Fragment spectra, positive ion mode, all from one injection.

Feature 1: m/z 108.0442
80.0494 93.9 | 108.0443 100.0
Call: Tentatively Pyridine-3-carbaldehyde, O=Cc1cccnc1 (C6H5NO, [M+H]+). Confidence 0.61.
Assigned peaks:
- 80.0494 C5H6N+ loss of CO
- 108.0443 precursor
Candidates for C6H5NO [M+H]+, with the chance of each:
- Pyridine-3-carbaldehyde, O=Cc1cccnc1, p=0.61
- Pyridine-4-carbaldehyde, O=Cc1ccncc1, p=0.05
- Pyridine-2-carbaldehyde, O=Cc1ccccn1, p=0.05
- none of these, p=0.29

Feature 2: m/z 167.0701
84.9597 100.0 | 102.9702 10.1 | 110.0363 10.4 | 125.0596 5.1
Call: Best ion formula, uncertain: C9H11O3+. Some main peaks are unassigned, so the spectrum may be mixed.

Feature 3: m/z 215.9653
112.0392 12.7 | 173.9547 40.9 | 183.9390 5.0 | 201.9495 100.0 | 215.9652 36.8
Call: Likely methyl 6-bromopyridine-2-carboxylate, COC(=O)c1cccc(Br)n1 (C7H6BrNO2, [M+H]+). Class: Pyridines and derivatives. Confidence 0.72.
Assigned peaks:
- 112.0392 C5H6NO2+
- 173.9547 C5H5BrNO+ loss of C2H2O
- 183.9390 C6H3BrNO+ loss of CH4O
- 201.9495 C6H5BrNO2+ loss of CH2
- 215.9652 precursor
Candidates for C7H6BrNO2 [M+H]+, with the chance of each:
- methyl 6-bromopyridine-2-carboxylate, COC(=O)c1cccc(Br)n1, p=0.72
- none of these, p=0.28

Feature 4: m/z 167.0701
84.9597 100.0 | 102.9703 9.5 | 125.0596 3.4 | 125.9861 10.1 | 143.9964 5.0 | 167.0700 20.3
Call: Best ion formula, uncertain: C9H11O3+. The call may need more than this one scan. Some main peaks are unassigned, so the spectrum may be mixed.

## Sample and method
Preparation in this study: LC-accurate mass MS/MS in positive ESI mode with a PFP column; mixtures of compound standards.
This injection: run type: standard; material: mixture of reference compounds (metabolites and exposome chemicals); method: positive ESI, PFP column
Study: 2022 CASMI Contest - Raw Data
